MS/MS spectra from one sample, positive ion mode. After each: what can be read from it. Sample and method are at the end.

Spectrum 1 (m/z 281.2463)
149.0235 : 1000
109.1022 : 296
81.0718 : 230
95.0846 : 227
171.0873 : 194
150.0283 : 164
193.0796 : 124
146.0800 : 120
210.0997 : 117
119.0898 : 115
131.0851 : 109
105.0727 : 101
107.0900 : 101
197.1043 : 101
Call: Ion formula probably C18H33O2+. A better scan would help confirm this. Some main peaks are unassigned, so the spectrum may be mixed. tR 458 s.

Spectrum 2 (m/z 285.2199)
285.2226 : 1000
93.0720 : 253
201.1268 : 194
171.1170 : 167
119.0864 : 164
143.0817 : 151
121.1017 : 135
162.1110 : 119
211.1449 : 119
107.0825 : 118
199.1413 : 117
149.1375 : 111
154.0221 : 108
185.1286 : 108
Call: Ion formula probably C20H29O+. A better scan would help confirm this. tR 467 s.

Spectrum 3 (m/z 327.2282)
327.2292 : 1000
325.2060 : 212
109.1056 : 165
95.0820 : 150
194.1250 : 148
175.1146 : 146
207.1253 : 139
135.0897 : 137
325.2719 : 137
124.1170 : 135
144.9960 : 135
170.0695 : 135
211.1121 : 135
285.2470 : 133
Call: Composition C20H32NaO2+; not identified further. Another ion of the same compound would help confirm this. Some main peaks are unassigned, so the spectrum may be mixed. tR 475 s.

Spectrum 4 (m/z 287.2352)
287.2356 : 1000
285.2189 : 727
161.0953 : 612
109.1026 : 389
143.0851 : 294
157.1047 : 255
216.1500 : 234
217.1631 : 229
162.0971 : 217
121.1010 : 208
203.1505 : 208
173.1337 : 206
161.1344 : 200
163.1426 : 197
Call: Assigned ions: 161.0953 C11H13O+, 109.1026 C8H13+. Ion formula probably C20H31O+. tR 479 s.

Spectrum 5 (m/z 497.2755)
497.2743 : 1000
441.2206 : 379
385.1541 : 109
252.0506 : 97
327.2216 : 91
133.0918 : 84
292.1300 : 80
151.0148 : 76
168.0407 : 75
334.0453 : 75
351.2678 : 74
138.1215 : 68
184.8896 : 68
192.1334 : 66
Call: Composition C28H43NaO4P+; not identified further. Another ion of the same compound would help confirm this. tR 486 s.

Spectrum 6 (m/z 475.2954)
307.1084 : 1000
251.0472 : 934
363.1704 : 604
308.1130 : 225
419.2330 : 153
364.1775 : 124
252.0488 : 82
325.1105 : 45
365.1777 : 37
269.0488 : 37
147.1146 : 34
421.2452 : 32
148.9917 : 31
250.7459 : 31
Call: Losses from the precursor: C4H8 to 419.2330. Main product ions: 363.1704 C20H28O4P+, 307.1084 C16H20O4P+. Ion C28H44O4P+, likely [M+H]+ of C28H43O4P; structure open. Class: Organic phosphoric acids and derivatives. tR 487 s.
Structure candidates for C28H43O4P [M+H]+, most likely first: bis(2,4-ditert-butylphenyl) hydrogen phosphate, CC(C)(C)c1ccc(OP(=O)(O)Oc2ccc(C(C)(C)C)cc2C(C)(C)C)c(C(C)(C)C)c1 (0.30) | bis(2,6-ditert-butylphenyl) hydrogen phosphate, CC(C)(C)c1cccc(C(C)(C)C)c1OP(=O)(O)Oc1c(C(C)(C)C)cccc1C(C)(C)C (0.07) | CC(C)(C)CC(C)(C)c1ccc(OP(=O)(O)Oc2ccc(C(C)(C)CC(C)(C)C)cc2)cc1 (0.04) | bis(3,5-ditert-butylphenyl) hydrogen phosphate, CC(C)(C)c1cc(OP(=O)(O)Oc2cc(C(C)(C)C)cc(C(C)(C)C)c2)cc(C(C)(C)C)c1 (0.03) | not listed (0.56)

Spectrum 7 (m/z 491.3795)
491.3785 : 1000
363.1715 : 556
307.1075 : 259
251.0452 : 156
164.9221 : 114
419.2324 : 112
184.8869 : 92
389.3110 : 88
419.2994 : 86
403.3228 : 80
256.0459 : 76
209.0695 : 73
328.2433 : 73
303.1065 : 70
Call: No annotation. tR 489 s.

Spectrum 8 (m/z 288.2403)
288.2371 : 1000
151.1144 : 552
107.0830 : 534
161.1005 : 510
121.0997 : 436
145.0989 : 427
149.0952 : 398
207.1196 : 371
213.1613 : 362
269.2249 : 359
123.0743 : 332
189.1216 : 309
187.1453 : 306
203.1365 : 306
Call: Ion formula probably C20H31O+. What was isolated is the M+1 isotope of that ion. tR 491 s.

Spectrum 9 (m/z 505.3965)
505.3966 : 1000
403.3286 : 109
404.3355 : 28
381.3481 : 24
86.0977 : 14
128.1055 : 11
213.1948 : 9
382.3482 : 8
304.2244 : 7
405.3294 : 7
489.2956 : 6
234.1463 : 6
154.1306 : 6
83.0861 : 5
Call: Ion C28H54N2NaO4+, likely [M+Na]+ of C28H54N2O4; structure open. Another ion of the same compound would help confirm this. tR 503 s.

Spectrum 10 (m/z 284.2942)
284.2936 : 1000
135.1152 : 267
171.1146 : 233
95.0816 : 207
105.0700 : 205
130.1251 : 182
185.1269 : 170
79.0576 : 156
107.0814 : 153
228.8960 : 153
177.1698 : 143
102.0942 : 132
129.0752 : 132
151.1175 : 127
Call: Ion formula probably C18H38NO+. Some main peaks are unassigned, so the spectrum may be mixed. tR 527 s.

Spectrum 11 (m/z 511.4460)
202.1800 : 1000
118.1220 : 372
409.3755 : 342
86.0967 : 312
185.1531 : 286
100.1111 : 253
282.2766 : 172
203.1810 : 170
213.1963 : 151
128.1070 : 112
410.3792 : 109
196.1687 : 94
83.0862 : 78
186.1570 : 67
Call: Peaks explained: 409.3755 C25H49N2O2+, 202.1800 C11H24NO2+, 185.1531 C11H21O2+, 118.1220 C6H16NO+, 100.1111 C6H14N+, 86.0967 C5H12N+. Ion formula probably C30H59N2O4+. tR 539 s.

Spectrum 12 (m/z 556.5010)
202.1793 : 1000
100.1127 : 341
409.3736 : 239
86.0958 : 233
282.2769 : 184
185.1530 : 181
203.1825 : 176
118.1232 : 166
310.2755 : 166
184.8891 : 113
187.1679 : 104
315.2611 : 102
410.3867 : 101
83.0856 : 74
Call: Fragments with one fitting formula: 118.1232 C6H16NO+, 100.1127 C6H14N+, 86.0958 C5H12N+, 83.0856 C6H11+. tR 539 s.

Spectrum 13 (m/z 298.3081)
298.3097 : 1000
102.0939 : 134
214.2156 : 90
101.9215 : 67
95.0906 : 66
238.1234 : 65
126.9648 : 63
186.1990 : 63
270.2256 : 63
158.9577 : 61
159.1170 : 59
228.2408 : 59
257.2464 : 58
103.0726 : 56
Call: Ion formula probably C19H40NO+. A better scan would help confirm this. tR 542 s.

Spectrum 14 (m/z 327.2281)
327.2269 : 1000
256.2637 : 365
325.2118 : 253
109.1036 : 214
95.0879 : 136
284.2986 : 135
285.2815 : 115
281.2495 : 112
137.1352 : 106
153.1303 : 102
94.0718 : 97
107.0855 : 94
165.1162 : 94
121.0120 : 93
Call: Ion formula probably C20H32NaO2+. Another ion of the same compound would help confirm this. tR 563 s.

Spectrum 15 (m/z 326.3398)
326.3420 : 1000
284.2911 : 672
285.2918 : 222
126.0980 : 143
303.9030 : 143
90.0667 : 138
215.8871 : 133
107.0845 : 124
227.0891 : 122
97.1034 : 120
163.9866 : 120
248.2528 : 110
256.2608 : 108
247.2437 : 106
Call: Losses from the precursor: C3H6 to 284.2911. Ion formula probably C21H44NO+. A better scan would help confirm this. Some main peaks are unassigned, so the spectrum may be mixed. tR 565 s.

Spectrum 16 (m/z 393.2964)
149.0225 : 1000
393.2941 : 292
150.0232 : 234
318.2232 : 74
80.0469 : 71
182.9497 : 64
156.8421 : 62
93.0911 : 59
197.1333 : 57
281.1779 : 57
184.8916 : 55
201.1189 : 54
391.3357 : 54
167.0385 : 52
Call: Ion formula probably C22H42NaO4+. This spectrum alone may not be enough to confirm it. tR 565 s.

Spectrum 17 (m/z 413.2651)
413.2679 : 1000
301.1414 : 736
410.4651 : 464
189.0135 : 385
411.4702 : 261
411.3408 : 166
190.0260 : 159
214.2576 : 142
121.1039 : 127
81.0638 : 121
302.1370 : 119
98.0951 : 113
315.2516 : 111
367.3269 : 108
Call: Composition C24H38NaO4+; not identified further. A better scan would help confirm this. Some main peaks are unassigned, so the spectrum may be mixed. tR 566 s.

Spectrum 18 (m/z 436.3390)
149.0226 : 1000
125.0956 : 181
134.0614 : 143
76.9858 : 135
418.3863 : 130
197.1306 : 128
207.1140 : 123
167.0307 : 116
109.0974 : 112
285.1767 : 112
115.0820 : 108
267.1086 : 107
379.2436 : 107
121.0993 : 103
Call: Ion formula probably C26H46NO4+. A better scan would help confirm this. tR 566 s.
Structure candidates for C26H42O4 [M+NH4]+, most likely first: Diisononyl phthalate, CC(C)CCCCCCOC(=O)c1ccccc1C(=O)OCCCCCCC(C)C (0.13) | Octyl decyl phthalate, CCCCCCCCCCOC(=O)c1ccccc1C(=O)OCCCCCCCC (0.05) | Dinonyl phthalate, CCCCCCCCCOC(=O)c1ccccc1C(=O)OCCCCCCCCC (0.05) | not listed (0.77)

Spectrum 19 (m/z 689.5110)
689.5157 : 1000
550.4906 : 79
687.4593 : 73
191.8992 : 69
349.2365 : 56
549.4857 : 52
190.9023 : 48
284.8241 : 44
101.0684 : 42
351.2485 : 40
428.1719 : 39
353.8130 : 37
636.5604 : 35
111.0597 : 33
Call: Ion formula probably C38H74O8P+. A better scan would help confirm this. tR 571 s.

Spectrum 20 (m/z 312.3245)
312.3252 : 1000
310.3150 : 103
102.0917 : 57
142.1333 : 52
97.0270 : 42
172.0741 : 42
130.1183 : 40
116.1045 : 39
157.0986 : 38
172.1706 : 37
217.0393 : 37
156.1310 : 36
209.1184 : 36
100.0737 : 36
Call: Ion formula probably C20H42NO+. A better scan would help confirm this. tR 576 s.

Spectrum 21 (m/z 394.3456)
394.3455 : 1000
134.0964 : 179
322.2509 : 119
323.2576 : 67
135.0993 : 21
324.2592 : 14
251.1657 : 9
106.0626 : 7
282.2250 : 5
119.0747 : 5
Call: Assigned ions: 322.2509 C23H32N+, 134.0964 C9H12N+. Likely DODPA, CC(C)(C)CC(C)(C)c1ccc(Nc2ccc(C(C)(C)CC(C)(C)C)cc2)cc1 (C28H43N, [M+H]+). Class: Benzene and substituted derivatives. tR 604 s.
Structure candidates for C28H43N [M+H]+, most likely first: DODPA, CC(C)(C)CC(C)(C)c1ccc(Nc2ccc(C(C)(C)CC(C)(C)C)cc2)cc1 (0.70) | CCCCCC(C)(C)c1ccc(Nc2ccc(C(C)(C)CCCCC)cc2)cc1 (0.12) | CCC(C)(C)C(C)(C)c1ccc(Nc2ccc(C(C)(C)C(C)(C)CC)cc2)cc1 (0.04) | not listed (0.14)

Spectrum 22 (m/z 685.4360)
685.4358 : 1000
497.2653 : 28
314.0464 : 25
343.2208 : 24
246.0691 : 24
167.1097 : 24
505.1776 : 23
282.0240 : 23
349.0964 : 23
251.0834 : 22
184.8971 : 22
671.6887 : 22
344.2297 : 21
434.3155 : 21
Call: Composition C42H63NaO4P+; not identified further. Another ion of the same compound would help confirm this. tR 692 s.

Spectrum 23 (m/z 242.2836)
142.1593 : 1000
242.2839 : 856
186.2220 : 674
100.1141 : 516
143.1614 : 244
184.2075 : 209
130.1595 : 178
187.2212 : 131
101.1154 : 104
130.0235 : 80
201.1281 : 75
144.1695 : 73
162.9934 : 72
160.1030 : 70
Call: Losses from the precursor: C4H8 to 186.2220. Composition C16H36N+; not identified further. Class: Organonitrogen compounds. A better scan would help confirm this. tR 840 s.

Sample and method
Source given for the study: environmental samples
Mass spectrometer: maXis
Preparation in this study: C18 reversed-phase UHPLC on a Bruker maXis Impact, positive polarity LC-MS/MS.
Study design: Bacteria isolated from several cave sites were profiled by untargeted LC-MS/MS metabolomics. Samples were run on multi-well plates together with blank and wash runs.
Setting: cave
Material: bacterial isolate
Title: Cave Bacteria Metabolic Profiling
